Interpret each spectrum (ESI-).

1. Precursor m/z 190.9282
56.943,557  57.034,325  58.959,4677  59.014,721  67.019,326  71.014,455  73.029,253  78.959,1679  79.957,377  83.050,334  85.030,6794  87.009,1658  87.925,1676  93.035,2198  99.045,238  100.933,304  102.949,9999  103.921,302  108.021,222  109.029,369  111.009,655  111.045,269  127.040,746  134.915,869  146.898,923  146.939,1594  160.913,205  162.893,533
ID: Reads as inorganic or metal-containing ion. This scan alone may not settle the call. The spectrum may be mixed. Retention time: 13.4 min. Collision energy 60.

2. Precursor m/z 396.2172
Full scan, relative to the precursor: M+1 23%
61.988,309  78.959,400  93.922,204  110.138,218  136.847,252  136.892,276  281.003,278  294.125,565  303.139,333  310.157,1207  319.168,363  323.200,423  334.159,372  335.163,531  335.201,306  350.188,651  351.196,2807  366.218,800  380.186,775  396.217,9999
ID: Tentative composition C24H30NO4-. Retention time: 11.0 min. Collision energy 60.
Peak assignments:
  303.139: C21H19O2- (loss of C3H11NO2)
  310.157: C20H22O3-•
  335.201: C23H27O2- (loss of CH3NO2)
  350.188: C23H26O3-•
  351.196: C23H27O3- (loss of CH3NO)
  380.186: C23H26NO4- (loss of CH4)
  396.217: C24H30NO4- (precursor)

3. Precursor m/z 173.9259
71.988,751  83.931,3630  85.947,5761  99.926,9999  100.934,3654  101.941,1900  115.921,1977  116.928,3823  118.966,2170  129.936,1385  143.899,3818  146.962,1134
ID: Reads as inorganic or metal-containing ion. Retention time: 11.6 min. Collision energy 60.

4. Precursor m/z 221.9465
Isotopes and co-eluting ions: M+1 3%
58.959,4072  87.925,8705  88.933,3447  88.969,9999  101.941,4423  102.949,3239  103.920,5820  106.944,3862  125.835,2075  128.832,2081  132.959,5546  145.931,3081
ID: Reads as inorganic or metal-containing ion. Retention time: 10.9 min. Collision energy 60.

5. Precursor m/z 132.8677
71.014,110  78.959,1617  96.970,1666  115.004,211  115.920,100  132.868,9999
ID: Unknown. Retention time: 13.5 min. Collision energy 60.

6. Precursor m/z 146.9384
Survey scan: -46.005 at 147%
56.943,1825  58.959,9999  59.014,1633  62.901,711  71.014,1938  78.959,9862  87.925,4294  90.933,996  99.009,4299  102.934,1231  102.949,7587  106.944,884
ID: Reads as inorganic or metal-containing ion. Retention time: 13.5 min. Collision energy 60.

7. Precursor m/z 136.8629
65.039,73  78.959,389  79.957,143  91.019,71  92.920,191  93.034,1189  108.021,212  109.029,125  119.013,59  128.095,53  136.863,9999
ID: No confident match or formula. Retention time: 13.4 min. Collision energy 60.

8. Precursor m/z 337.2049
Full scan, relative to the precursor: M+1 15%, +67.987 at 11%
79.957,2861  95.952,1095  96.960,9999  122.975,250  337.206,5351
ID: Likely 2-tetradecoxyethyl hydrogen sulfate, CCCCCCCCCCCCCCOCCOS(=O)(=O)O or a close isomer (C16H34O5S, [M-H]-). Likely class: Organic sulfuric acids and derivatives. Retention time: 10.9 min. Collision energy 60.
Peak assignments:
  96.960: HO4S-
  337.206: C16H33O5S- (precursor)
Ranked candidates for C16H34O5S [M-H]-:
  2-tetradecoxyethyl hydrogen sulfate, CCCCCCCCCCCCCCOCCOS(=O)(=O)O 79%
  not listed 21%

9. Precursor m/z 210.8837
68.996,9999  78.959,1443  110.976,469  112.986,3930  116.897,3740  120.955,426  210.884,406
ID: Reads as inorganic or metal-containing ion. The spectrum may be mixed. Retention time: 13.4 min. Collision energy 60.

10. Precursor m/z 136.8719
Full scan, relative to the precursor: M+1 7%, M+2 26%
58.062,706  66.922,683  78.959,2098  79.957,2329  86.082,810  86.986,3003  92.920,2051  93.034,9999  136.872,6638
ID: Reads as inorganic or metal-containing ion. Retention time: 13.2 min. Collision energy 60.

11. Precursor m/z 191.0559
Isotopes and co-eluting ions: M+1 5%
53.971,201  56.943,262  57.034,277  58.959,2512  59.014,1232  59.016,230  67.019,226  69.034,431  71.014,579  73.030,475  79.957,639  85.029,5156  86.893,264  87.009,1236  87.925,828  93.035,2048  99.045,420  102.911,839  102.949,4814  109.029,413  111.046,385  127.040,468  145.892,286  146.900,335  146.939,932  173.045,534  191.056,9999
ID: Likely Quinic acid, O=C(O)C1(O)CC(O)C(O)C(O)C1 or a close isomer (C7H12O6, [M-H]-). Likely class: Organooxygen compounds. Retention time: 11.9 min. Collision energy 60.
Peak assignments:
  57.034: C3H5O-
  59.014: C2H3O2-
  67.019: C4H3O-
  69.034: C4H5O-
  71.014: C3H3O2-
  73.030: C3H5O2-
  85.029: C4H5O2-
  87.009: C3H3O3-
  93.035: C6H5O- (loss of CH6O5)
  99.045: C5H7O2- (loss of C2H4O4)
  109.029: C6H5O2- (loss of CH6O4)
  111.046: C6H7O2- (loss of CH4O4)
  127.040: C6H7O3- (loss of CH2O2 + H2O)
  173.045: C7H9O5- (loss of H2O)
  191.056: C7H11O6- (precursor)
Ranked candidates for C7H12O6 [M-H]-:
  Quinic acid, O=C(O)C1(O)CC(O)C(O)C(O)C1 43%
  not listed 57%

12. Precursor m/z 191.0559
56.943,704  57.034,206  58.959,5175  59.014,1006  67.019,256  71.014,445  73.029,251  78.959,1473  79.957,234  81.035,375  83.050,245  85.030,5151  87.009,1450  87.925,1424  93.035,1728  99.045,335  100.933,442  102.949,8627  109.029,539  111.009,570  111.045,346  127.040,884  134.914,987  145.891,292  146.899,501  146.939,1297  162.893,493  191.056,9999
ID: Composition C7H11O6-; not identified further. The spectrum may be mixed. Retention time: 13.4 min. Collision energy 60.

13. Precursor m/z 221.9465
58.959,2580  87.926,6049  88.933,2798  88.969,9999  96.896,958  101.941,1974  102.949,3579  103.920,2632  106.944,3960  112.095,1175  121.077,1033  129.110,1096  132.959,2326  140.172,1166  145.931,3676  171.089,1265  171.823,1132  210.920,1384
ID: Reads as inorganic or metal-containing ion. Retention time: 12.7 min. Collision energy 60.

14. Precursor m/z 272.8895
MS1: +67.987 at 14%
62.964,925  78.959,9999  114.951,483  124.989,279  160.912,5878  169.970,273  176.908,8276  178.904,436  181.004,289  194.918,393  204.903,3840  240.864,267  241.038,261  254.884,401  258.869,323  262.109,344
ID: Reads as inorganic or metal-containing ion. Retention time: 13.5 min. Collision energy 60.

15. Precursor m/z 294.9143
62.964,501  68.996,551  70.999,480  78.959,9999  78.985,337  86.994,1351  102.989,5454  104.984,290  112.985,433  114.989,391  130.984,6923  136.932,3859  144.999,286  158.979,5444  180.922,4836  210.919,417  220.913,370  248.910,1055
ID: Reads as inorganic or metal-containing ion. The spectrum may be mixed. Retention time: 11.9 min. Collision energy 60.

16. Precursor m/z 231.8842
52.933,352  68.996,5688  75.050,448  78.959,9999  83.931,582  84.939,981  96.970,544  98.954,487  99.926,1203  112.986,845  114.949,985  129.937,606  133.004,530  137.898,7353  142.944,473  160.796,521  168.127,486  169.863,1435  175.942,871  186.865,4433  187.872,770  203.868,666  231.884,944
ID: Reads as inorganic or metal-containing ion. Retention time: 13.3 min. Collision energy 60.

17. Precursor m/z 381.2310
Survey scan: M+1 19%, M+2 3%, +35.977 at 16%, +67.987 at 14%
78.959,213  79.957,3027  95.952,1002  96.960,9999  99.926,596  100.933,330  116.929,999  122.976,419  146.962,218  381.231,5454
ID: [M-H]- of C18H38O6S; a weak lead is 2-(2-tetradecoxyethoxy)ethyl hydrogen sulfate, CCCCCCCCCCCCCCOCCOCCOS(=O)(=O)O or something close to it. Likely class: Organic sulfuric acids and derivatives. Retention time: 11.1 min. Collision energy 60.
Peak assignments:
  96.960: HO4S-
  122.976: C2H3O4S-
  381.231: C18H37O6S- (precursor)
Ranked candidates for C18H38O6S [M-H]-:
  2-(2-tetradecoxyethoxy)ethyl hydrogen sulfate, CCCCCCCCCCCCCCOCCOCCOS(=O)(=O)O 58%
  not listed 42%

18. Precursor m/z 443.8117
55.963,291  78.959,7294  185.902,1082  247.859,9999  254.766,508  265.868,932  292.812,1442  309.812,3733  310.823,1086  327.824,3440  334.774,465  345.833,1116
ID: Reads as inorganic or metal-containing ion. Retention time: 13.6 min. Collision energy 60.

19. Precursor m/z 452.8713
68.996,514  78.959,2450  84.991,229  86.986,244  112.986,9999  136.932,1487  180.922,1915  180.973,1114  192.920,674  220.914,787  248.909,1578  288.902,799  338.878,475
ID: Reads as inorganic or metal-containing ion. The spectrum may be mixed. Retention time: 11.5 min. Collision energy 60.

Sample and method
Instrument: Thermo Q Exactive Orbitrap
Preparation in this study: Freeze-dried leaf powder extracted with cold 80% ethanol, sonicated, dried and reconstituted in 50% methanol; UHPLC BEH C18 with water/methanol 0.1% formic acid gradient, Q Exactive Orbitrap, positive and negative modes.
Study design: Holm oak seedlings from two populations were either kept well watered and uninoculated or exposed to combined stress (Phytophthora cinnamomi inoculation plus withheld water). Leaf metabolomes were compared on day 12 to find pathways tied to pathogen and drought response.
Method: negative mode
Run type: pooled QC
Run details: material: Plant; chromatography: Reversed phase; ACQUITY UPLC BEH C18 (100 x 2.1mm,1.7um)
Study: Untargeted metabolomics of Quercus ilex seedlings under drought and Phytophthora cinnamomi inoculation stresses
